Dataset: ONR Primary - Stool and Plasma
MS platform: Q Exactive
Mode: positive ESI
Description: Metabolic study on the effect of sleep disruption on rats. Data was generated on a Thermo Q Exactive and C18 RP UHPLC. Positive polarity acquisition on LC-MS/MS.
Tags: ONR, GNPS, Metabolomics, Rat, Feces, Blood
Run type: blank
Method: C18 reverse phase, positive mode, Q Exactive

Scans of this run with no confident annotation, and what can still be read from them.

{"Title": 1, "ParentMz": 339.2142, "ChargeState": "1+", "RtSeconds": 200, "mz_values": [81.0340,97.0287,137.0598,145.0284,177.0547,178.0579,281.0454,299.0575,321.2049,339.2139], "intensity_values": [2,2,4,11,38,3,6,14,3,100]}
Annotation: Small ions: 97.0287 C5H5O2+, 81.0340 C5H5O+.

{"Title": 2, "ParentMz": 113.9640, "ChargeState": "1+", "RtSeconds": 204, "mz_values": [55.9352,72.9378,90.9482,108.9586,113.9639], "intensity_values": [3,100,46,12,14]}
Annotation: Probably not a sample metabolite as such: iron adduct ion, FeC2H4NO+. Estimated probability 0.97.

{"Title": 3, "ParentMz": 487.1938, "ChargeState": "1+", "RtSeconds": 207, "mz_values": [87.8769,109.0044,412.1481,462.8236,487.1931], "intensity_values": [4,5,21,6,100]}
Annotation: Tentative composition C24H32NaO9+.

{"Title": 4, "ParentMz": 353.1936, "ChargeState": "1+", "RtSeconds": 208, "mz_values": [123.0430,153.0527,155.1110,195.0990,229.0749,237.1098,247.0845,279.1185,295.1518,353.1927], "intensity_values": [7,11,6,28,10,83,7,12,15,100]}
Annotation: Tentative formulas, best first: C17H30NaO6+ (56% of fragment height).

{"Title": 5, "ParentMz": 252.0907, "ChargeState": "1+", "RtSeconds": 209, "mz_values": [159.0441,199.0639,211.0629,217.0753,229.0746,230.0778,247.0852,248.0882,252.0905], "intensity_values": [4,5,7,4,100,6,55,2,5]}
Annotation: Likely metal adduct ion. Estimated probability 0.65.

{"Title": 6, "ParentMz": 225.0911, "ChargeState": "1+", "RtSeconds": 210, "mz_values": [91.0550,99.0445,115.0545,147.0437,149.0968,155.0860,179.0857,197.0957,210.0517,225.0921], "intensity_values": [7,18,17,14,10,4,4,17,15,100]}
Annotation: Ion C15H13O2+, likely [M+H]+ of C15H12O2; structure open. Estimated probability 0.79.
Peak assignments: 225.0921 C15H13O2+ precursor | 197.0957 C14H13O+ loss of CO | 179.0857 C14H11+ loss of CH2O2 | 155.0860 C12H11+ loss of C3H2O2 | 147.0437 C9H7O2+ loss of C6H6 | 115.0545 C9H7+ loss of C6H6O2 | 99.0445 C5H7O2+ loss of C10H6 | 91.0550 C7H7+ loss of C8H6O2
Chance of each structure for C15H12O2 [M+H]+: 0.22 3-phenyl-4H-chromen-7-ol, Oc1ccc2c(c1)OC=C(c1ccccc1)C2 | 0.11 S-dalbergione, C=CC(C1=CC(=O)C=CC1=O)c1ccccc1 | 0.09 2-phenyl-2H-chromen-7-ol, Oc1ccc2c(c1)OC(c1ccccc1)C=C2 (in silico) | 0.58 not listed

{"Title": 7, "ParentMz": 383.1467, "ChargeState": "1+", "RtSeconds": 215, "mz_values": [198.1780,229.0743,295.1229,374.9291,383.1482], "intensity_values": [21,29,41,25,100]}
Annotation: Tentative composition C20H24NaO6+. This scan alone may not settle the call.

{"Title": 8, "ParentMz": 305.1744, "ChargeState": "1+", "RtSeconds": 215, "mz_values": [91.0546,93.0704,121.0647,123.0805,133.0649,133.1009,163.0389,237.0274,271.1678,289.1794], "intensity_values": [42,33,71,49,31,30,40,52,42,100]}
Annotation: Tentative composition C18H25O4+. Estimated probability 0.85.
Peak assignments: 163.0389 C9H7O3+ loss of C9H18O | 133.1009 C10H13+ loss of C8H12O4 | 133.0649 C9H9O+ loss of C9H16O3 | 123.0805 C8H11O+ loss of C10H14O3 | 121.0647 C8H9O+ loss of C10H16O3 | 93.0704 C7H9+ | 91.0546 C7H7+

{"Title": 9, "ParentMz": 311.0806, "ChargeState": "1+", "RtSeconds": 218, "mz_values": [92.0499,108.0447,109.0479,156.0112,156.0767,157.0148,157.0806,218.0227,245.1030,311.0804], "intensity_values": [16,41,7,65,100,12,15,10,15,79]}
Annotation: Likely Sulfadimethoxine, COc1cc(NS(=O)(=O)c2ccc(N)cc2)nc(OC)n1 (C12H14N4O4S, [M+H]+). Likely class: Benzene and substituted derivatives. Estimated probability 0.79.
Peak assignments: 311.0804 C12H15N4O4S+ precursor | 245.1030 C12H13N4O2+ loss of H2O2S | 218.0227 C6H8N3O4S+ (piece *S(=O)(=O)Nc1cc(OC)nc(OC)n1) | 156.0767 C6H10N3O2+ (piece *Nc1cc(OC)nc(OC)n1) | 156.0112 C6H6NO2S+ (piece *S(=O)(=O)c1ccc(N)cc1) | 108.0447 C6H6NO+ | 92.0499 C6H6N+ (piece *c1ccc(N)cc1)
Chance of each structure for C12H14N4O4S [M+H]+: 0.79 Sulfadimethoxine, COc1cc(NS(=O)(=O)c2ccc(N)cc2)nc(OC)n1 | 0.09 sulphamoprine, COc1cc(OC)nc(NS(=O)(=O)c2ccc(N)cc2)n1 | 0.05 Sulfadoxine, COc1ncnc(NS(=O)(=O)c2ccc(N)cc2)c1OC | 0.07 not listed

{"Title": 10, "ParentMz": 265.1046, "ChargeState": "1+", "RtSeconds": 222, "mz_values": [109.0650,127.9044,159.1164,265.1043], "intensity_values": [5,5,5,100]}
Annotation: Tentative composition C12H18NaO5+. Another ion of the same compound would help confirm this.

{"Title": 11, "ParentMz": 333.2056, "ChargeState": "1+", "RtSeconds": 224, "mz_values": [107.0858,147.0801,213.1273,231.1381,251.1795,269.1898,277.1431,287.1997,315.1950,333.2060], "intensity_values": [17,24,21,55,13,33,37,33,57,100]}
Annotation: Ion C20H29O4+, likely [M+H]+ of C20H28O4; structure open. Likely class: Prenol lipids. Estimated probability 0.92.
Peak assignments: 333.2060 C20H29O4+ precursor | 277.1431 C16H21O4+ loss of C4H8 | 269.1898 C19H25O+ loss of CH2O2 + H2O | 251.1795 C19H23+ loss of CH6O4 | 231.1381 C15H19O2+ loss of C5H10O2 | 213.1273 C15H17O+ loss of C5H12O3 | 147.0801 C10H11O+ loss of C10H18O3 | 107.0858 C8H11+

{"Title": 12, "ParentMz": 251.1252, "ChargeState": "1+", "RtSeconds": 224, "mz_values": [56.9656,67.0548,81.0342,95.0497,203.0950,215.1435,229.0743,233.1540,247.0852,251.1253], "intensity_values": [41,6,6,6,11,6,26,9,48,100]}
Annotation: Tentative composition C12H20NaO4+. This spectrum alone may not be enough to confirm it. Much of the strong signal is not assigned to this ion.

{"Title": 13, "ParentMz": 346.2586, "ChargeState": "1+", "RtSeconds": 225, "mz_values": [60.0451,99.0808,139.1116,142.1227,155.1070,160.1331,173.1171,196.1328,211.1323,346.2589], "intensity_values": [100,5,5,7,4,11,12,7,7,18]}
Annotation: Small ions: 160.1331 C8H18NO2+, 142.1227 C8H16NO+, 139.1116 C9H15O+, 99.0808 C6H11O+.

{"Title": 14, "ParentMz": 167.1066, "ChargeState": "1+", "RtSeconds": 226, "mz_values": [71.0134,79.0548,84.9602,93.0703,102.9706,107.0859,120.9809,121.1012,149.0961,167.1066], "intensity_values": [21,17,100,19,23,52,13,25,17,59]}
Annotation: Ion formula C10H15O2+; adduct and structure open. Estimated probability 1.00.
Peak assignments: 167.1066 C10H15O2+ precursor | 149.0961 C10H13O+ loss of H2O | 121.1012 C9H13+ loss of CH2O2 | 107.0859 C8H11+ loss of C2H4O2 | 93.0703 C7H9+ loss of C3H6O2 | 79.0548 C6H7+ loss of C4H8O2 | 71.0134 C3H3O2+ loss of C7H12

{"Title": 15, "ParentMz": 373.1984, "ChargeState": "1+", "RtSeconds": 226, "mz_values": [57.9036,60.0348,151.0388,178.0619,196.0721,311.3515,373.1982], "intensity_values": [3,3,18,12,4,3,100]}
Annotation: Tentative composition C20H30NaO5+. This scan alone may not settle the call. Estimated probability 0.74.
Peak assignments: 373.1982 C20H30NaO5+ precursor | 178.0619 C10H10O3+• | 151.0388 C8H7O3+
